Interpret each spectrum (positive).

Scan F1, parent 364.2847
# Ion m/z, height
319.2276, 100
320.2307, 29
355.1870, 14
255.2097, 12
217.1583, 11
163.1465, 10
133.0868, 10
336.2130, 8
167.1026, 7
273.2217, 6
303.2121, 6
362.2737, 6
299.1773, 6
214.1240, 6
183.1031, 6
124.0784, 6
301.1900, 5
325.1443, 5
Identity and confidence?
Mass differences fit C2H7N to 319.2276. Candidate ion formulas, none certain: C22H38NO3+ 0.75. Top candidate: [M+H]+ of C22H37NO3. If C22H38NO3+: assigned ions: 319.2276 C20H31O3+, 273.2217 C19H29O+, 255.2097 C19H27+, 217.1583 C15H21O+, 183.1031 C10H15O3+, 163.1465 C12H19+. tR 6.0 min.

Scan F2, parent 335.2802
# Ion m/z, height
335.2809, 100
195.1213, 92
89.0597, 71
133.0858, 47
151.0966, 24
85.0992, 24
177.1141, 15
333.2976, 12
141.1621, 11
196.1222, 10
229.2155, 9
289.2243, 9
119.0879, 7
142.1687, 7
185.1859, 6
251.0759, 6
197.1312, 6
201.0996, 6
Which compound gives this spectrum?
[M+H]+ of C18H38O5; a weak lead is 2-[2-[2-(2-decoxyethoxy)ethoxy]ethoxy]ethanol, CCCCCCCCCCOCCOCCOCCOCCO or something close to it. tR 6.0 min.
Possible structures for C18H38O5 [M+H]+ (probability): 2-[2-[2-(2-decoxyethoxy)ethoxy]ethoxy]ethanol, CCCCCCCCCCOCCOCCOCCOCCO (0.52); 2-[2-[2-[2-(3-methylnonoxy)ethoxy]ethoxy]ethoxy]ethanol, CCCCCCC(C)CCOCCOCCOCCOCCO (0.06); 2-[2-[2-[2-(2-methylnonoxy)ethoxy]ethoxy]ethoxy]ethanol, CCCCCCCC(C)COCCOCCOCCOCCO (0.03); none of these (0.39)
Peak assignments: 335.2809 C18H39O5+ (precursor); 229.2155 C14H29O2+ loss of C4H10O3; 195.1213 C8H19O5+ loss of C10H20; 151.0966 C6H15O4+ loss of C12H24O; 141.1621 C10H21+ loss of C8H18O5; 85.0992 C6H13+

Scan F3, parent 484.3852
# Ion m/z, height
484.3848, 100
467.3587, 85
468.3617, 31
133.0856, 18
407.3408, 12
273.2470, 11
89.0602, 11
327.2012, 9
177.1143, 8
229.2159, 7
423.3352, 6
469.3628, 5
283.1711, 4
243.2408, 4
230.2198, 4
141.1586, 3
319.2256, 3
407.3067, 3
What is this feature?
[M+NH4]+ of C24H50O8; a weak lead is CCCCCCCCCCOCCOCCOCCOCCOCCOCCOCCO or something close to it. tR 6.0 min.
Possible structures for C24H50O8 [M+NH4]+ (probability): CCCCCCCCCCOCCOCCOCCOCCOCCOCCOCCO (0.55); CC(C)CCCCCCCOCCOCCOCCOCCOCCOCCOCCO (0.06); none of these (0.39)
Peak assignments: 484.3848 C24H54NO8+ (precursor); 467.3587 C24H51O8+ loss of NH3; 423.3352 C22H47O7+ loss of C2H7NO; 407.3408 C22H47O6+ loss of C2H7NO2; 327.2012 C14H31O8+ loss of C10H23N; 229.2159 C14H29O2+; 133.0856 C6H13O3+; 89.0602 C4H9O2+

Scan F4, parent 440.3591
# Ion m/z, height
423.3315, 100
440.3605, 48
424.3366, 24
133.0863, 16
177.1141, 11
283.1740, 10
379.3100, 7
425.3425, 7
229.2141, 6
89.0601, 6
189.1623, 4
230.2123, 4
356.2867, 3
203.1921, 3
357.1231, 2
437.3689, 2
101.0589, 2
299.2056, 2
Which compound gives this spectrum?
[M+NH4]+ of C22H46O7; a weak lead is CCCCCCCCCCOCCOCCOCCOCCOCCOCCO or something close to it. Likely class: Organooxygen compounds. tR 6.0 min.
Possible structures for C22H46O7 [M+NH4]+ (probability): CCCCCCCCCCOCCOCCOCCOCCOCCOCCO (0.58); CC(C)CCCCCCCOCCOCCOCCOCCOCCOCCO (0.05); CCCCCC(CCC)COCCOCCOCCOCCOCCOCCO (0.03); none of these (0.34)
Peak assignments: 440.3605 C22H50NO7+ (precursor); 423.3315 C22H47O7+ loss of NH3; 283.1740 C12H27O7+ loss of C10H23N; 229.2141 C14H29O2+; 189.1623 C14H21+; 133.0863 C6H13O3+; 89.0601 C4H9O2+

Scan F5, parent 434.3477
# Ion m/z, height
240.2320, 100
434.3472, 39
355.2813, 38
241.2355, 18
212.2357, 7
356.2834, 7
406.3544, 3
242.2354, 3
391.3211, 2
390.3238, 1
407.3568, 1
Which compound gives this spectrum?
Best ion formula, uncertain: C23H48NO6+. tR 6.0 min.
Possible structures for C23H47NO6 [M+H]+ (probability): CCCCCCCCCCCCN(C=O)CCOCCOCCOCCOCCO (in silico) (0.20); none of these (0.80)
Peak assignments: 434.3472 C23H48NO6+ (precursor); 355.2813 C21H39O4+ loss of C2H9NO2; 240.2320 C15H30NO+ loss of C8H18O5; 212.2357 C14H30N+

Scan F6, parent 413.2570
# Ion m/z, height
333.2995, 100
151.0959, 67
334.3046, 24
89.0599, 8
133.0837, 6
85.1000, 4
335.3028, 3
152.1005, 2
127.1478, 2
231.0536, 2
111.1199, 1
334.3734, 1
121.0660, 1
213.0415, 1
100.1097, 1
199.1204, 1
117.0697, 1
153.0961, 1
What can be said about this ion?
[M+H]+ of C19H40O7S; a weak lead is 2-[2-(2-tridecoxyethoxy)ethoxy]ethyl hydrogen sulfate, CCCCCCCCCCCCCOCCOCCOCCOS(=O)(=O)O or something close to it. tR 6.0 min.
Possible structures for C19H40O7S [M+H]+ (probability): 2-[2-(2-tridecoxyethoxy)ethoxy]ethyl hydrogen sulfate, CCCCCCCCCCCCCOCCOCCOCCOS(=O)(=O)O (0.60); none of these (0.40)
Peak assignments: 333.2995 C19H41O4+ loss of SO3; 151.0959 C6H15O4+; 89.0599 C4H9O2+

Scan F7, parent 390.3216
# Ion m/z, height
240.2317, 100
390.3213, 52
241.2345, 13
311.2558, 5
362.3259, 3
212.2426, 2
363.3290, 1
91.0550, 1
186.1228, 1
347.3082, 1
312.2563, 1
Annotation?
Likely formula C21H43NO5 ([M+H]+, ion C21H44NO5+). tR 6.0 min.
Possible structures for C21H43NO5 [M+H]+ (probability): CCCCCCCCCCCCN(C=O)CCOCCOCCOCCO (in silico) (0.23); none of these (0.77)
Peak assignments: 390.3213 C21H44NO5+ (precursor); 311.2558 C19H35O3+ loss of C2H9NO2; 240.2317 C15H30NO+ loss of C6H14O4

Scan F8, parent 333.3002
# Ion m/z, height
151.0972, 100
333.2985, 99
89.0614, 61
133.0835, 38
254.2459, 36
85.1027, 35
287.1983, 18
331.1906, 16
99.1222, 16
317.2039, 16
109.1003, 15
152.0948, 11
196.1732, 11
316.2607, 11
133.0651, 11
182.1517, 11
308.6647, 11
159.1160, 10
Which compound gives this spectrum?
Likely formula C19H40O4 ([M+H]+, ion C19H41O4+). tR 6.0 min.

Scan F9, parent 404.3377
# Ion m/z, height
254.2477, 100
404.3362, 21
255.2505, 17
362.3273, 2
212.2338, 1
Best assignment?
Likely formula C22H45NO5 ([M+H]+, ion C22H46NO5+). tR 6.1 min.
Possible structures for C22H45NO5 [M+H]+ (probability): CCCCCCCCCCCCN(CCOCCOCCOCCO)C(C)=O (in silico) (0.16); none of these (0.84)
Peak assignments: 404.3362 C22H46NO5+ (precursor); 254.2477 C16H32NO+ loss of C6H14O4

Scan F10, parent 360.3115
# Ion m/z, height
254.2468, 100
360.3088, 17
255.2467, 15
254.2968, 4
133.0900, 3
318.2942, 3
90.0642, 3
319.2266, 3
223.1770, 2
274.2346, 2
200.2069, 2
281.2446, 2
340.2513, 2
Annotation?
Likely formula C20H41NO4 ([M+H]+, ion C20H42NO4+). tR 6.1 min.
Possible structures for C20H41NO4 [M+H]+ (probability): CCCCCCCCCCCCCC(=O)NCCOCCOCCO (in silico) (0.16); none of these (0.84)
Peak assignments: 360.3088 C20H42NO4+ (precursor); 254.2468 C16H32NO+ loss of C4H10O3

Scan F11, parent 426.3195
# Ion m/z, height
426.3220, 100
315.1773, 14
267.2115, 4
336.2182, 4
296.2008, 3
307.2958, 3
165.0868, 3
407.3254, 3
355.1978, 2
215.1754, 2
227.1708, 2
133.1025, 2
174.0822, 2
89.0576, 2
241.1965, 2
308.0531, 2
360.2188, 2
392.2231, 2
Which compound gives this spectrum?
Best ion formula, uncertain: C22H45NNaO5+. This ion alone may not settle the call. tR 6.1 min.

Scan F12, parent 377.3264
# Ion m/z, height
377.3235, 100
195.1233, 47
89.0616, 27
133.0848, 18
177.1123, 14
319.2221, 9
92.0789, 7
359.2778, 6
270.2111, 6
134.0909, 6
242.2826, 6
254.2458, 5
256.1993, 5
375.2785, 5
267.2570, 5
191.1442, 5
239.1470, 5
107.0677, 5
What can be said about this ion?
Best ion formula, uncertain: C21H45O5+. This scan alone may not settle the call. tR 6.1 min.

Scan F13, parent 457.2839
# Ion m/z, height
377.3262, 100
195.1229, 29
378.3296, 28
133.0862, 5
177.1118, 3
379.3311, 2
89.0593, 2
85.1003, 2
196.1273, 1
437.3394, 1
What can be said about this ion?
[M+H]+ of C21H44O8S; a weak lead is CCCCCCCCCCCCCOCCOCCOCCOCCOS(=O)(=O)O or something close to it. tR 6.1 min.
Possible structures for C21H44O8S [M+H]+ (probability): CCCCCCCCCCCCCOCCOCCOCCOCCOS(=O)(=O)O (0.64); none of these (0.36)
Peak assignments: 377.3262 C21H45O5+ loss of SO3; 195.1229 C8H19O5+; 133.0862 C6H13O3+

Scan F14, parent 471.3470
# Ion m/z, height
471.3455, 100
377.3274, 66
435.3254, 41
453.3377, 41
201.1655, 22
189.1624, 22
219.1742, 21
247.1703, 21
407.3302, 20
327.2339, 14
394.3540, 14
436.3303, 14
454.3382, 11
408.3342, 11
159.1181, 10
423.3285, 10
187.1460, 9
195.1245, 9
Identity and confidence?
Ion formula C30H47O4+; adduct and structure open. This scan alone may not settle the call. tR 6.1 min.
Peak assignments: 471.3455 C30H47O4+ (precursor); 453.3377 C30H45O3+ loss of H2O; 435.3254 C30H43O2+ loss of 2 H2O; 423.3285 C29H43O2+ loss of CH4O2; 407.3302 C29H43O+ loss of CH2O2 + H2O; 327.2339 C22H31O2+ loss of C8H16O2; 247.1703 C16H23O2+; 219.1742 C15H23O+; 201.1655 C15H21+; 189.1624 C14H21+; 187.1460 C14H19+; 159.1181 C12H15+

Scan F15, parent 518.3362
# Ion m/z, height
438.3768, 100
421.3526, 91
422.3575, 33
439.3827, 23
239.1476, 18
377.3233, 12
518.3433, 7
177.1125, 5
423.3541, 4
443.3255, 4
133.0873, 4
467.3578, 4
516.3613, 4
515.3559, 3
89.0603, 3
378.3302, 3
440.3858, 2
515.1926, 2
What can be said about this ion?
Best ion formula, uncertain: C23H52NO9S+. tR 6.2 min.

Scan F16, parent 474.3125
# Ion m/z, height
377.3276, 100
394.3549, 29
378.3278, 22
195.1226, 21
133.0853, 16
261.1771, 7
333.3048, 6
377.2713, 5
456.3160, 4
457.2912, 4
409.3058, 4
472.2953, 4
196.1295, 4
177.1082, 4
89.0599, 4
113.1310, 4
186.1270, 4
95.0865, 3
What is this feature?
Likely formula C21H44O8S ([M+NH4]+, ion C21H48NO8S+). tR 6.2 min.
Possible structures for C21H44O8S [M+NH4]+ (probability): CCCCCCCCCCCCCOCCOCCOCCOCCOS(=O)(=O)O (0.52); none of these (0.48)
Peak assignments: 377.3276 C21H45O5+ loss of H3NO3S; 377.2713 C20H41O4S+ loss of CH7NO4; 195.1226 C8H19O5+; 133.0853 C6H13O3+

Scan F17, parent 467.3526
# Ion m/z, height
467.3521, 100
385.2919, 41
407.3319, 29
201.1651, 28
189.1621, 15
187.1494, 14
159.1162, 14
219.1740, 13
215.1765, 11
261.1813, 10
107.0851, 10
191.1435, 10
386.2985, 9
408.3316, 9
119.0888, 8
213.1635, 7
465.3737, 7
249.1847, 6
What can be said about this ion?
Best ion formula, uncertain: C31H47O3+. tR 6.2 min.
Possible structures for C31H50O5 [M+H-2H2O]+ (probability): Tormentic acid methyl ester, COC(=O)C12CCC(C)C(C)(O)C1C1=CCC3C4(C)CC(O)C(O)C(C)(C)C4CCC3(C)C1(C)CC2 (0.14); none of these (0.86)
Peak assignments: 467.3521 C31H47O3+ (precursor); 407.3319 C29H43O+ loss of C2H4O2; 385.2919 C29H37+ loss of C2H10O3; 249.1847 C16H25O2+; 219.1740 C15H23O+; 213.1635 C16H21+; 201.1651 C15H21+; 191.1435 C13H19O+; 189.1621 C14H21+; 187.1494 C14H19+; 159.1162 C12H15+; 107.0851 C8H11+

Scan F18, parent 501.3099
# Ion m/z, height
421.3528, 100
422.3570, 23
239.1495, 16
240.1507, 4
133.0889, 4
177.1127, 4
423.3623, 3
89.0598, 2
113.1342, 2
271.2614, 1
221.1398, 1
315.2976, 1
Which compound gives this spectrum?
[M+H]+ of C23H48O9S; a weak lead is CCCCCCCCCCCCCOCCOCCOCCOCCOCCOS(=O)(=O)O or something close to it. tR 6.2 min.
Possible structures for C23H48O9S [M+H]+ (probability): CCCCCCCCCCCCCOCCOCCOCCOCCOCCOS(=O)(=O)O (0.64); none of these (0.36)
Peak assignments: 421.3528 C23H49O6+ loss of SO3; 239.1495 C10H23O6+

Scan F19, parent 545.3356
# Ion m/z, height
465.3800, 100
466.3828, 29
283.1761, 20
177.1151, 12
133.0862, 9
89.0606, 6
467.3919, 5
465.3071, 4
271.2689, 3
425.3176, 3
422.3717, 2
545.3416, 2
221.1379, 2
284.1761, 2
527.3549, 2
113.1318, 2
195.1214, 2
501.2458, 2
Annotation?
[M+H]+ of C25H52O10S; a weak lead is CCCCCCCCCCCCCOCCOCCOCCOCCOCCOCCOS(=O)(=O)O or something close to it. tR 6.2 min.
Possible structures for C25H52O10S [M+H]+ (probability): CCCCCCCCCCCCCOCCOCCOCCOCCOCCOCCOS(=O)(=O)O (0.62); none of these (0.38)
Peak assignments: 465.3800 C25H53O7+ loss of SO3; 283.1761 C12H27O7+; 133.0862 C6H13O3+; 89.0606 C4H9O2+

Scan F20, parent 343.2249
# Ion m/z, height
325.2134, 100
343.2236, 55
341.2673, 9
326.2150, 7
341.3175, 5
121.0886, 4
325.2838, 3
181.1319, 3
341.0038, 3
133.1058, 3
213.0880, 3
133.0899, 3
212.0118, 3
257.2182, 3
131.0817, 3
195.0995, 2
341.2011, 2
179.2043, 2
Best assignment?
Best ion formula, uncertain: C20H32NaO3+. This scan alone may not settle the call. tR 6.2 min.
Peak assignments: 343.2236 C20H32NaO3+ (precursor); 325.2134 C20H30NaO2+ loss of H2O

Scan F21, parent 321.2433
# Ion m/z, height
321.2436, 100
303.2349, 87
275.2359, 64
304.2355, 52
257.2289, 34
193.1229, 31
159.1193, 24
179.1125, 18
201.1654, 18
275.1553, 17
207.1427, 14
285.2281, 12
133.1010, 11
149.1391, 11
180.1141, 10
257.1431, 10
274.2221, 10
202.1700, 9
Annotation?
Best ion formula, uncertain: C20H33O3+. tR 6.3 min.
Peak assignments: 321.2436 C20H33O3+ (precursor); 303.2349 C20H31O2+ loss of H2O; 275.2359 C19H31O+ loss of CH2O2; 257.2289 C19H29+ loss of CH2O2 + H2O; 201.1654 C15H21+ loss of C5H12O3; 193.1229 C12H17O2+ loss of C8H16O; 133.1010 C10H13+ loss of C10H20O3

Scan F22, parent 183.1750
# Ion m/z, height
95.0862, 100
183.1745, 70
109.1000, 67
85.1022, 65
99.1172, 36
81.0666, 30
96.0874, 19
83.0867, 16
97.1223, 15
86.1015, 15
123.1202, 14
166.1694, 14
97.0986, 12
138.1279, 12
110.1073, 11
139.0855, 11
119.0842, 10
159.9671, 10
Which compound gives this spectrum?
[M+H-H2O]+ of C12H24O2; a weak lead is Dodecanoic acid, CCCCCCCCCCCC(=O)O or something close to it. tR 6.3 min.
Possible structures for C12H24O2 [M+H-H2O]+ (probability): Dodecanoic acid, CCCCCCCCCCCC(=O)O (0.51); none of these (0.49)
Peak assignments: 183.1745 C12H23O+ (precursor); 109.1000 C8H13+ loss of C4H10O; 99.1172 C7H15+ loss of C5H8O; 95.0862 C7H11+ loss of C5H12O; 85.1022 C6H13+ loss of C6H10O; 83.0867 C6H11+ loss of C6H12O

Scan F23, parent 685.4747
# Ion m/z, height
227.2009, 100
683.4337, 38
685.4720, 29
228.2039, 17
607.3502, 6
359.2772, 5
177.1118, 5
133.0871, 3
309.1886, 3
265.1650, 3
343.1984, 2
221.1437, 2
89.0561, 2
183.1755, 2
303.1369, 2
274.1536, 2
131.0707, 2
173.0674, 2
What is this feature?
[M+H]+ of C34H68O13; a weak lead is CCCCCCCCCCCC(=O)OCCOCCOCCOCCOCCOCCOCCOCCOCCOCCOCCO or something close to it. tR 6.3 min.
Possible structures for C34H68O13 [M+H]+ (probability): CCCCCCCCCCCC(=O)OCCOCCOCCOCCOCCOCCOCCOCCOCCOCCOCCO (0.57); none of these (0.43)
Peak assignments: 685.4720 C34H69O13+ (precursor); 359.2772 C20H39O5+; 227.2009 C14H27O2+; 177.1118 C8H17O4+

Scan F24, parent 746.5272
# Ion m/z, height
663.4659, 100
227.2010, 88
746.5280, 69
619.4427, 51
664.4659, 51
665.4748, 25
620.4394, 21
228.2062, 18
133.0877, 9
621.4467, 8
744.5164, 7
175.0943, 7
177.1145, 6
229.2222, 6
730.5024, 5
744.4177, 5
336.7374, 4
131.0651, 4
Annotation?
Ion formula C36H76NO14+; adduct and structure open. This scan alone may not settle the call. tR 6.3 min.
Peak assignments: 746.5280 C36H76NO14+ (precursor); 665.4748 C35H69O11+ loss of CH7NO3; 664.4659 C34H66NO11+ loss of C2H10O3; 663.4659 C35H67O11+ loss of CH9NO3; 619.4427 C33H63O10+ loss of C3H13NO4; 227.2010 C14H27O2+; 175.0943 C8H15O4+

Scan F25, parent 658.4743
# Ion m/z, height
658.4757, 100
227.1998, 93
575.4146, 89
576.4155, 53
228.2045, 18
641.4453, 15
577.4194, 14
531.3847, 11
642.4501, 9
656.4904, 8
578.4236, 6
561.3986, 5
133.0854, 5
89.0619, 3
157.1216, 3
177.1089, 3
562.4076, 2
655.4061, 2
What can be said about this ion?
Best ion formula, uncertain: C32H68NO12+. This scan alone may not settle the call. tR 6.3 min.
Peak assignments: 658.4757 C32H68NO12+ (precursor); 641.4453 C32H65O12+ loss of NH3; 576.4155 C30H58NO9+ loss of C2H10O3; 575.4146 C31H59O9+ loss of CH9NO3; 561.3986 C30H57O9+ loss of C2H11NO3; 531.3847 C29H55O8+ loss of C3H13NO4; 227.1998 C14H27O2+; 133.0854 C6H13O3+

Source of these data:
Sample origin: Homo sapiens
Acquired on: maXis
Preparation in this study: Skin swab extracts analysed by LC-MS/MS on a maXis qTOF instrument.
Study design: Skin swab extracts from human subjects, including lesions, were analysed by LC-MS/MS for untargeted metabolomics. Swabs were arranged on two plates, with blanks, pooled QCs, saline and lotion controls.
Material: skin swab extract
Title: skin swabs
Accession: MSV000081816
